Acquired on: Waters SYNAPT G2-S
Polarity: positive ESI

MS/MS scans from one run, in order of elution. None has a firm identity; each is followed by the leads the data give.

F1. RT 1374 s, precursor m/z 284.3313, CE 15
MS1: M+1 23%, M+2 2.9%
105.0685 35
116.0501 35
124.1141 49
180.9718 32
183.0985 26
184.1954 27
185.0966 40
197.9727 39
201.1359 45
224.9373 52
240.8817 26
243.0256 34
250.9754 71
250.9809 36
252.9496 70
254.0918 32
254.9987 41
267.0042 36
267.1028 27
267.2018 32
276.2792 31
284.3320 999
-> No annotation.

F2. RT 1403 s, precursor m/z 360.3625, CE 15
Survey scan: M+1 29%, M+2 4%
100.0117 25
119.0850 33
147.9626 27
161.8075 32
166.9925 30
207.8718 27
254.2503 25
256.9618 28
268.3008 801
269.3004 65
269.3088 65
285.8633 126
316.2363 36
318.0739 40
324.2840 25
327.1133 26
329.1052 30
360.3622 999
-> [M]+ of C25H46N; a weak lead is Cetalkonium, CCCCCCCCCCCCCCCC[N+](C)(C)Cc1ccccc1 or something close to it. Likely class: Benzene and substituted derivatives. Confidence 0.56.
Candidates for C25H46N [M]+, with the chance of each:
  Cetalkonium, CCCCCCCCCCCCCCCC[N+](C)(C)Cc1ccccc1: 0.56
  benzyl-diethyl-tetradecylazanium, CCCCCCCCCCCCCC[N+](CC)(CC)Cc1ccccc1: 0.03
  not listed: 0.41

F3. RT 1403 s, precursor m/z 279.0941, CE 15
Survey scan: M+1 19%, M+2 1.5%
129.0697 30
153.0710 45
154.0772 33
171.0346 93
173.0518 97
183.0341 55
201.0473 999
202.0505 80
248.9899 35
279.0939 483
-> Losses from the precursor: C6H6 to 201.0473. [M+H]+ of C18H15OP; best candidate, uncertain: Triphenylphosphine oxide, O=P(c1ccccc1)(c1ccccc1)c1ccccc1. A better scan would help confirm this. Confidence 0.69.
Candidates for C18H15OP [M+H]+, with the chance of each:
  Triphenylphosphine oxide, O=P(c1ccccc1)(c1ccccc1)c1ccccc1: 0.69
  not listed: 0.31

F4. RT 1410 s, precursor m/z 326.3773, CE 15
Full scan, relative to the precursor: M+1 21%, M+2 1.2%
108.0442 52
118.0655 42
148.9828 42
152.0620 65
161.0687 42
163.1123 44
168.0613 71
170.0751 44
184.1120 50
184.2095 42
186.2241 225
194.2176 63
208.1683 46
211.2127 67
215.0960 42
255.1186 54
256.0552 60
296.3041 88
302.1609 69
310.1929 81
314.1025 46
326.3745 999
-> Tentative composition C22H48N+.

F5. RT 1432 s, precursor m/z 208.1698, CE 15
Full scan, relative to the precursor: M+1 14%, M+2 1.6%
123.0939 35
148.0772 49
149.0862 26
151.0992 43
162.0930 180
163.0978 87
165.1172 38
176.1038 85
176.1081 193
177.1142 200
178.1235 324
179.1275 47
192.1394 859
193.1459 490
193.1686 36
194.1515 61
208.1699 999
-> Tentative composition C13H22NO+. Another ion of the same compound would help confirm this. Confidence 0.61.

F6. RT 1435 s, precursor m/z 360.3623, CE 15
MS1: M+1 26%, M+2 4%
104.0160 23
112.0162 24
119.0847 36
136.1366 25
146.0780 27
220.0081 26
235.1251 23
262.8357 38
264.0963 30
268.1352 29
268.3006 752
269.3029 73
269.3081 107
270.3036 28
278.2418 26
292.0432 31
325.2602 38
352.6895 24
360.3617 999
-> Candidate ion formulas, none certain: C25H46N+ (28% of fragment height).

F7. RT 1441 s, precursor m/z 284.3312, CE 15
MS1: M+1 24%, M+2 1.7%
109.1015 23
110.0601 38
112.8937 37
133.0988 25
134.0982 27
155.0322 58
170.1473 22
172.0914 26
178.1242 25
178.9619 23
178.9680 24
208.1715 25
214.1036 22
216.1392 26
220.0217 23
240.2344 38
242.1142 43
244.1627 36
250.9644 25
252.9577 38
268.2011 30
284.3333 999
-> Not annotated.

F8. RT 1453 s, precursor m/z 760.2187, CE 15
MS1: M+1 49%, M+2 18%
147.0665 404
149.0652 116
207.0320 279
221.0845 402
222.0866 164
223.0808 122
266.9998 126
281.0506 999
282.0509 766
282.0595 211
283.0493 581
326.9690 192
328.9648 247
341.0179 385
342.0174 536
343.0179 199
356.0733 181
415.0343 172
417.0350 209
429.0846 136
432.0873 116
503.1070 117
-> Reads as siloxane background ion. Confidence 0.95.

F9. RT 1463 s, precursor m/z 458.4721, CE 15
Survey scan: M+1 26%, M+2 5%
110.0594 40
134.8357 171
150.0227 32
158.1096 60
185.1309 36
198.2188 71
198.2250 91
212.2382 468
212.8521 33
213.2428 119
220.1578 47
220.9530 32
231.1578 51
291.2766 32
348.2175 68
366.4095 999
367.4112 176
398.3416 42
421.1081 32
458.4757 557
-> Candidate ion formulas, none certain: C32H60N+ (32% of fragment height).

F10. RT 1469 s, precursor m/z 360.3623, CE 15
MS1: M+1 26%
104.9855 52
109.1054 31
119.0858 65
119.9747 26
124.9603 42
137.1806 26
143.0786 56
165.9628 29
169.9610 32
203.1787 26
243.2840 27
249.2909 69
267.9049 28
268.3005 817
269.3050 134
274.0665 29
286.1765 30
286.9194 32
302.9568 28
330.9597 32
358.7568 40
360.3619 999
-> [M]+ of C25H46N; a weak lead is Cetalkonium, CCCCCCCCCCCCCCCC[N+](C)(C)Cc1ccccc1 or something close to it. Likely class: Benzene and substituted derivatives. Confidence 0.56.
Candidates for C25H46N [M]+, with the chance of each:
  Cetalkonium, CCCCCCCCCCCCCCCC[N+](C)(C)Cc1ccccc1: 0.56
  not listed: 0.44

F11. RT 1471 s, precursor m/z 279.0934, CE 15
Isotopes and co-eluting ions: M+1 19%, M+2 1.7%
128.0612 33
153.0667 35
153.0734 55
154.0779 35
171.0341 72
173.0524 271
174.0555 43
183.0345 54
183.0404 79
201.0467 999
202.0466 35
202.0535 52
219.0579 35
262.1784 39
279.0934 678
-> Losses from the precursor: C6H6 to 201.0467. [M+H]+ of C18H15OP; best candidate, uncertain: Triphenylphosphine oxide, O=P(c1ccccc1)(c1ccccc1)c1ccccc1. Likely class: Benzene and substituted derivatives. A better scan would help confirm this. Confidence 0.58.
Candidates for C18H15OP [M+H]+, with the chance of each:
  Triphenylphosphine oxide, O=P(c1ccccc1)(c1ccccc1)c1ccccc1: 0.58
  not listed: 0.42

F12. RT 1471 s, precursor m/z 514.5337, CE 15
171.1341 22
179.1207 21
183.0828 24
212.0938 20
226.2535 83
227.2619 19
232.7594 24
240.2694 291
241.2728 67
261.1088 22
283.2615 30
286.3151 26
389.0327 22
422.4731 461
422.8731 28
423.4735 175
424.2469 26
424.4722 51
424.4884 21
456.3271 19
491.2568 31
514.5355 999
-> Tentative composition C36H68N+. Likely class: Benzene and substituted derivatives. Confidence 0.80.
Candidates, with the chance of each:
  benzyl-methyl-di(tetradecyl)azanium, CCCCCCCCCCCCCC[N+](C)(CCCCCCCCCCCCCC)Cc1ccccc1 as [M]+: 0.32
  CC(C)CCCCCCCCCCCN(CCCCCCCCCCCC(C)C)CCc1ccccc1 as [M+H]+: 0.03
  not listed: 0.65

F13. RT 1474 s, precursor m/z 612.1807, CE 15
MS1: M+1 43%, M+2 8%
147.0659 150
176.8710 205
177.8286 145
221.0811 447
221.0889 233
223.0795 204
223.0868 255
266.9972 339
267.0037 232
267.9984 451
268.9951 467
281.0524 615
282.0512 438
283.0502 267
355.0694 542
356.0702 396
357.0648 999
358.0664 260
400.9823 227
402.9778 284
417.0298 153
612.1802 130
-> Small ions: 147.0659 C6H11O4+.

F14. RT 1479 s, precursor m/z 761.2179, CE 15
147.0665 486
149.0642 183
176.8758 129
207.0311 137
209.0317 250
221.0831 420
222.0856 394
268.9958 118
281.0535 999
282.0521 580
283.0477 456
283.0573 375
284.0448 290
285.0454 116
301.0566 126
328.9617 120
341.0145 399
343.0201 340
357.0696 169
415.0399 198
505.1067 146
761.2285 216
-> Reads as siloxane background ion. A better scan would help confirm this. Confidence 0.93. The spectrum may be mixed.

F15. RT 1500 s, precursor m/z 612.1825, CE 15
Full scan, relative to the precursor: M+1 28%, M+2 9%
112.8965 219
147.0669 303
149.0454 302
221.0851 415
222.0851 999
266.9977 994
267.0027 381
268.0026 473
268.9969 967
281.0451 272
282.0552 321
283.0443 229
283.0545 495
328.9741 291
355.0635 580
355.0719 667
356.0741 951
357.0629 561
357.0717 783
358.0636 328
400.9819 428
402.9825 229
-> Small ions: 149.0454 C5H9O5+, 147.0669 C7H7N4+.
